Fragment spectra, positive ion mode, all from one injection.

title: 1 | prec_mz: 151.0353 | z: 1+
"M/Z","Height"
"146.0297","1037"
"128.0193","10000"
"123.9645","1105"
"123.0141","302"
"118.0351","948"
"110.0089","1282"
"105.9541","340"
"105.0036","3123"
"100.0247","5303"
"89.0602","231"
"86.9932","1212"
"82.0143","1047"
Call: Likely magnesium adduct ion: MgC5H7N2O2+. Estimated probability 0.79. Observed at 0.8 min.

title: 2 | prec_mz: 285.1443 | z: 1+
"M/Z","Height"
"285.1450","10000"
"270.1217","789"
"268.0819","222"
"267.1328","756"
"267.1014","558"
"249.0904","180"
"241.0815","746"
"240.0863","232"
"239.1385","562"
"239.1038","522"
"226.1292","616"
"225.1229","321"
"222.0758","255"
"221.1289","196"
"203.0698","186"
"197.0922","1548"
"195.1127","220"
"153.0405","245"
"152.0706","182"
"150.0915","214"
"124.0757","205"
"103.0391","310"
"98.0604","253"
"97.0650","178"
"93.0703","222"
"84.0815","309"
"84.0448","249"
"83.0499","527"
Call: [M+H]+ of C13H20N2O5; a weak lead is Palythene, CC=CNC1=C(OC)C(=NCC(=O)O)CC(O)(CO)C1 or something close to it. Estimated probability 0.52. Observed at 1.0 min.
Peaks:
- 285.1450: C13H21N2O5+ (precursor)
- 270.1217: C12H18N2O5+•
- 241.0815: C10H13N2O5+ (loss of C3H8)
- 240.0863: C11H14NO5+ (loss of C2H7N)
- 239.1385: C12H19N2O3+ (loss of CH2O2)
- 239.1038: C11H15N2O4+ (loss of C2H6O)
- 225.1229: C11H17N2O3+ (loss of C2H4O2)
- 222.0758: C11H12NO4+ (loss of C2H9NO)
- 221.1289: C12H17N2O2+ (loss of CH2O2 + H2O)
- 203.0698: C12H11O3+ (loss of CH10N2O2)
- 197.0922: C9H13N2O3+ (loss of C4H8O2)
- 195.1127: C10H15N2O2+ (loss of C3H6O3)
- 152.0706: C8H10NO2+ (loss of C5H11NO3)
- 150.0915: C9H12NO+ (loss of C4H9NO4)
- 124.0757: C7H10NO+ (loss of C6H11NO4)
- 103.0391: C4H7O3+ (loss of C9H14N2O2)
- 98.0604: C5H8NO+ (loss of C8H13NO4)
- 97.0650: C6H9O+ (loss of C7H12N2O4)
- 93.0703: C7H9+ (loss of C6H12N2O5)
- 84.0815: C5H10N+
- 84.0448: C4H6NO+
- 83.0499: C5H7O+
Ranked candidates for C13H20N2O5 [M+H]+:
- Palythene, CC=CNC1=C(OC)C(=NCC(=O)O)CC(O)(CO)C1, p=0.15
- not listed, p=0.85

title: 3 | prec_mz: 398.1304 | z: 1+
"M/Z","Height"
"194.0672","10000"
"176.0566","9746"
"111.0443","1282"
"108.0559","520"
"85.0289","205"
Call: Formula candidates: C15H20N5O8+ (100% of fragment height). Top candidate: [M+H]+ of C15H19N5O8. Under C15H20N5O8+: fragment formulas: 111.0443 C6H7O2+, 108.0559 C5H6N3+. Observed at 1.1 min.

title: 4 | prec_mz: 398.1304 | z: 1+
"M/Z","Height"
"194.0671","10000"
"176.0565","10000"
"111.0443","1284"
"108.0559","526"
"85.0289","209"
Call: Formula candidates: C15H20N5O8+ (100% of fragment height). Top candidate: [M+H]+ of C15H19N5O8. Under C15H20N5O8+: main product ions: 111.0443 C6H7O2+, 108.0559 C5H6N3+. Observed at 1.2 min.

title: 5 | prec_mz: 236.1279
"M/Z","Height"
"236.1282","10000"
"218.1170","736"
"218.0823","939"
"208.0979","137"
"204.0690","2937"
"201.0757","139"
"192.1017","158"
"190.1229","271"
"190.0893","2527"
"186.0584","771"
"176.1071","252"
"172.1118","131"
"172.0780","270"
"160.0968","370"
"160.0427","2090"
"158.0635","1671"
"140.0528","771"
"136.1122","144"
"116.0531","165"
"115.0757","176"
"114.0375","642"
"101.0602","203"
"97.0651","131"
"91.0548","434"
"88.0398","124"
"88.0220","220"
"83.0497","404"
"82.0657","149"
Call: Best ion formula, uncertain: C13H18NO3+. Observed at 1.0 min.

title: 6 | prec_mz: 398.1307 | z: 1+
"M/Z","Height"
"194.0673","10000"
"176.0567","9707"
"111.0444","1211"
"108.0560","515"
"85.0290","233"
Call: Formula candidates: C15H20N5O8+ (100% of fragment height). Top candidate: [M+H]+ of C15H19N5O8. Under C15H20N5O8+: peaks explained: 194.0673 C7H8N5O2+, 176.0567 C7H6N5O+, 111.0444 C6H7O2+, 108.0560 C5H6N3+. Observed at 1.0 min.

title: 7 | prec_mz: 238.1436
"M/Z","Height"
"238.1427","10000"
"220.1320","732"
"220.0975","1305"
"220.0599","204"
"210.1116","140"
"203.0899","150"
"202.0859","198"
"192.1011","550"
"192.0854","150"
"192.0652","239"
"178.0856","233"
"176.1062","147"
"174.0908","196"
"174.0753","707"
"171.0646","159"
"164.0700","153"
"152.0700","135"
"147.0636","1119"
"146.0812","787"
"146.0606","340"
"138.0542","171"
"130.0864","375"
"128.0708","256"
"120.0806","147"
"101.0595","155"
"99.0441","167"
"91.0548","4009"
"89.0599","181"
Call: Best ion formula, uncertain: C13H20NO3+. The call may need more than this one scan. Estimated probability 0.81. Observed at 1.0 min.
Peaks:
- 238.1427: C13H20NO3+ (precursor)
- 178.0856: C10H12NO2+ (loss of C3H8O)
- 174.0908: C11H12NO+ (loss of C2H8O2)
- 146.0812: C6H12NO3+ (loss of C7H8)
- 138.0542: C7H8NO2+ (loss of C6H12O)
- 130.0864: C6H12NO2+ (loss of C7H8O)
- 128.0708: C6H10NO2+ (loss of C7H10O)
- 99.0441: C5H7O2+ (loss of C8H13NO)
- 91.0548: C7H7+ (loss of C6H13NO3)

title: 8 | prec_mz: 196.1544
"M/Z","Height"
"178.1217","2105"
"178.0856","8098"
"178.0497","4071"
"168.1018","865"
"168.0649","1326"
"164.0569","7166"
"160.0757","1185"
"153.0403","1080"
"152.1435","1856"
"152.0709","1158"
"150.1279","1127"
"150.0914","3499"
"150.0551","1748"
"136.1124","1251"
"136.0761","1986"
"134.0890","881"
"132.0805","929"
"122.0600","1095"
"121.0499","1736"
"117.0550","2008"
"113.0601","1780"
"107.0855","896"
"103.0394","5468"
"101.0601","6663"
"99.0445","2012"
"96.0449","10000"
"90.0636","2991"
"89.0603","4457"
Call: Not annotated. Observed at 1.0 min.

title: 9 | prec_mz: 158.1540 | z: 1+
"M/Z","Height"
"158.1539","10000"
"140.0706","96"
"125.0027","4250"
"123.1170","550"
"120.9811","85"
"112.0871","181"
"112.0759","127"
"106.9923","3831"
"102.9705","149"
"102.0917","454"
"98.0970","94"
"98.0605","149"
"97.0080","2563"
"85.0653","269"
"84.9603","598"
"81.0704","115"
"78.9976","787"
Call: Best ion formula, uncertain: C9H20NO+. A better scan would help confirm this. Some main peaks are unassigned, so the spectrum may be mixed. Observed at 0.8 min.

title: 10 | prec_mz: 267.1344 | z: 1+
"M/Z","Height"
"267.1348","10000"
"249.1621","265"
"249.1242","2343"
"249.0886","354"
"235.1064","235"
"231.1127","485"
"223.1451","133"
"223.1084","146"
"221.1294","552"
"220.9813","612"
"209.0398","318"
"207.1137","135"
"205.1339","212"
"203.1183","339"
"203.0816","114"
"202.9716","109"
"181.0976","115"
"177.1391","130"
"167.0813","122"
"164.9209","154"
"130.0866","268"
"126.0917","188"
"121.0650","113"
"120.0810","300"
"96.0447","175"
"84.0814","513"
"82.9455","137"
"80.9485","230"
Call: Formula candidates: C13H19N2O4+ (64% of fragment height). Top candidate: [M+H]+ of C13H18N2O4. Under C13H19N2O4+: fragment formulas: 249.1242 C13H17N2O3+, 231.1127 C13H15N2O2+, 223.1451 C12H19N2O2+, 223.1084 C11H15N2O3+, 221.1294 C12H17N2O2+, 207.1137 C11H15N2O2+, 205.1339 C12H17N2O+, 203.1183 C12H15N2O+, 203.0816 C11H11N2O2+, 181.0976 C9H13N2O2+, 177.1391 C11H17N2+, 167.0813 C8H11N2O2+, 130.0866 C6H12NO2+, 126.0917 C7H12NO+, 121.0650 C8H9O+, 120.0810 C8H10N+, 96.0447 C5H6NO+, 84.0814 C5H10N+. Mass differences fit H2O to 249.1242, 2 H2O to 231.1127, CH2O2 to 221.1294, CH2O2 + H2O to 203.1183. Observed at 0.6 min.

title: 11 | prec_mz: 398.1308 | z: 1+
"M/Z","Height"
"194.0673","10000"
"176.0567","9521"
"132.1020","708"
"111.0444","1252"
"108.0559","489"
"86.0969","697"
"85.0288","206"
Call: Small ions: 132.1020 C6H14NO2+, 111.0444 C6H7O2+, 86.0969 C5H12N+. Observed at 0.9 min.

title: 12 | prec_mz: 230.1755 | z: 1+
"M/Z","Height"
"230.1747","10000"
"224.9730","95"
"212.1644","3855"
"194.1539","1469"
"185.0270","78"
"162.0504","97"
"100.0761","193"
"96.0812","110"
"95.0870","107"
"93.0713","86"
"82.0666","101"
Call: Likely formula C12H23NO3 ([M+H]+, ion C12H24NO3+). Estimated probability 0.77. Observed at 0.7 min.
Peaks:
- 230.1747: C12H24NO3+ (precursor)
- 212.1644: C12H22NO2+ (loss of H2O)
- 194.1539: C12H20NO+ (loss of 2 H2O)
- 100.0761: C5H10NO+ (loss of C7H14O2)

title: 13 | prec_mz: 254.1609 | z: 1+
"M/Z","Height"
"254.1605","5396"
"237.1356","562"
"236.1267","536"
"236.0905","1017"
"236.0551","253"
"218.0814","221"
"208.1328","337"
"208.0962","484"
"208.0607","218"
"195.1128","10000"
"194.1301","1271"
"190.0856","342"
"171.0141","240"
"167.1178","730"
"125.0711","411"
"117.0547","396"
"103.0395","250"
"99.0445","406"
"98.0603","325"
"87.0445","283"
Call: [M+H]+ of C11H19N5O2; a weak lead is Verpacamide A, NC(N)=NCCCC1NC(=O)C2CCCN2C1=O or something close to it. Estimated probability 0.56. Observed at 1.1 min.
Peaks:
- 254.1605: C11H20N5O2+ (precursor)
- 237.1356: C11H17N4O2+ (loss of NH3)
- 195.1128: C10H15N2O2+ (loss of CH5N3)
- 167.1178: C9H15N2O+ (loss of C2H5N3O)
- 125.0711: C6H9N2O+ (loss of C5H11N3O)
- 99.0445: C5H7O2+ (loss of C6H13N5)
Ranked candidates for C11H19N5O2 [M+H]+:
- Verpacamide A, NC(N)=NCCCC1NC(=O)C2CCCN2C1=O, p=0.56
- not listed, p=0.44

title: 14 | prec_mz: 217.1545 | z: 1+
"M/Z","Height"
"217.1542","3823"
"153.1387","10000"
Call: Likely formula C10H20N2O3 ([M+H]+, ion C10H21N2O3+). Estimated probability 0.86. Observed at 1.0 min.
Peaks:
- 217.1542: C10H21N2O3+ (precursor)
- 153.1387: C9H17N2+ (loss of CH2O2 + H2O)

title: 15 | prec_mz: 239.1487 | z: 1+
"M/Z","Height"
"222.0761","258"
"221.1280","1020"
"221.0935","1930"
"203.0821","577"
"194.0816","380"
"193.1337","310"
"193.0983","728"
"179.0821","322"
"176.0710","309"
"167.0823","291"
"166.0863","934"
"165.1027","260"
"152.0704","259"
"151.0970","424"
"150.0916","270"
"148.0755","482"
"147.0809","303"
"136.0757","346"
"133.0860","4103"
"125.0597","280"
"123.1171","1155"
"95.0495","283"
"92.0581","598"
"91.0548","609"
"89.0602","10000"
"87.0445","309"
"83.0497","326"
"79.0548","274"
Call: Formula candidates: C10H23O6+ (47% of fragment height). Top candidate: [M+H]+ of C10H22O6. Under C10H23O6+: main product ions: 151.0970 C6H15O4+, 133.0860 C6H13O3+, 123.1171 C9H15+, 91.0548 C7H7+, 89.0602 C4H9O2+. Observed at 1.1 min.

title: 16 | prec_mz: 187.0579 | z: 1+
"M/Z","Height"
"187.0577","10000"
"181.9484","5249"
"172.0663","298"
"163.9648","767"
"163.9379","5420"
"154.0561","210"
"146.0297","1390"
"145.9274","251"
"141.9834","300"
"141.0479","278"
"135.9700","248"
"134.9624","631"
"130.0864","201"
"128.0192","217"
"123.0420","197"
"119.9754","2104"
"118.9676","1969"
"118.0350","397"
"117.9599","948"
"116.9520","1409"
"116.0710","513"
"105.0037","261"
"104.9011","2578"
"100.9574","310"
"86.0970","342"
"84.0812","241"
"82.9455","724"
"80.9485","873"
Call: Best ion formula, uncertain: C6H12NaO5+. The call may need more than this one scan. Some main peaks are unassigned, so the spectrum may be mixed. Observed at 0.6 min.

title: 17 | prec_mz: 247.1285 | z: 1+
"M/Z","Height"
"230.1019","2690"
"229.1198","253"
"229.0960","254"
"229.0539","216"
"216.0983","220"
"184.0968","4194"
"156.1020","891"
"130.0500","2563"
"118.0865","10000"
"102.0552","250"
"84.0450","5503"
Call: [M+H]+ of C10H18N2O5, probably gamma-glutamylvaline, CC(C)C(NC(=O)CCC(N)C(=O)O)C(=O)O. Estimated probability 0.72. Observed at 1.3 min.
Peaks:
- 230.1019: C10H16NO5+ (loss of NH3)
- 184.0968: C9H14NO3+ (loss of CH5NO2)
- 156.1020: C8H14NO2+ (loss of C2H5NO3)
- 130.0500: C5H8NO3+ (piece *C(=O)CCC(N)C(=O)O)
- 118.0865: C5H12NO2+ (piece *NC(C(=O)O)C(C)C)
- 84.0450: C4H6NO+ (loss of C6H13NO4)
Ranked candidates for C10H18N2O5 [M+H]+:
- gamma-glutamylvaline, CC(C)C(NC(=O)CCC(N)C(=O)O)C(=O)O, p=0.72
- 2-amino-5-[[(1S)-1-carboxybutyl]amino]-5-oxopentanoic acid, CCCC(NC(=O)CCC(N)C(=O)O)C(=O)O, p=0.08
- not listed, p=0.20

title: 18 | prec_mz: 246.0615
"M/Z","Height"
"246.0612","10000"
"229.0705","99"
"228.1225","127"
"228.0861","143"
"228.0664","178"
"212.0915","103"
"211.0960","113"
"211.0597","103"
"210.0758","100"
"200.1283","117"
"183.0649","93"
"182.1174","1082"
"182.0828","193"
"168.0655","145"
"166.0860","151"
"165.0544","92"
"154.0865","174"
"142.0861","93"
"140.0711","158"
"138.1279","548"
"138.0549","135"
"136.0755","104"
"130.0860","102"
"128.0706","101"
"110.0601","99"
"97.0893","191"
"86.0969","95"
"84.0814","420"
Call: Small ions: 168.0655 C8H10NO3+, 142.0861 C7H12NO2+, 140.0711 C7H10NO2+, 138.0549 C7H8NO2+, 128.0706 C6H10NO2+, 110.0601 C6H8NO+. Observed at 1.3 min.

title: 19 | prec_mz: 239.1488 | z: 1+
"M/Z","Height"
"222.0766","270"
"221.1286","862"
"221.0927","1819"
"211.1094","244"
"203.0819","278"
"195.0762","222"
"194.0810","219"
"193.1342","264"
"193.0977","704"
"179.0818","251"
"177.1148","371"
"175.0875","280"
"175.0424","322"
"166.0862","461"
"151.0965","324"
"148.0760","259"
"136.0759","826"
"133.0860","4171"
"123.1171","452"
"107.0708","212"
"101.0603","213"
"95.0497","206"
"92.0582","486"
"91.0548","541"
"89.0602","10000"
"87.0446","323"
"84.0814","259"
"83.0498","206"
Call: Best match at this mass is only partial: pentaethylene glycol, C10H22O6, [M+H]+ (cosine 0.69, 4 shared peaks). Formula candidates: C10H23O6+ (44% of fragment height). Top candidate: [M+H]+ of C10H22O6. Under C10H23O6+: main product ions: 133.0860 C6H13O3+, 123.1171 C9H15+, 91.0548 C7H7+, 89.0602 C4H9O2+. Observed at 1.0 min.

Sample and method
Source given for the study: environmental samples
MS platform: Q Exactive
Study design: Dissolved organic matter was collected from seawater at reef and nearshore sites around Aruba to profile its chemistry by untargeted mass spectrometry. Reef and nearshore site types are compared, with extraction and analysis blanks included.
Setting: nearshore
Material: seawater dissolved organic matter
Extract: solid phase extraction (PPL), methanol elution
Depth (m): 11
Method: C18 reverse phase, Q Exactive
Data set: DOM samples from Aruba 2019
Repository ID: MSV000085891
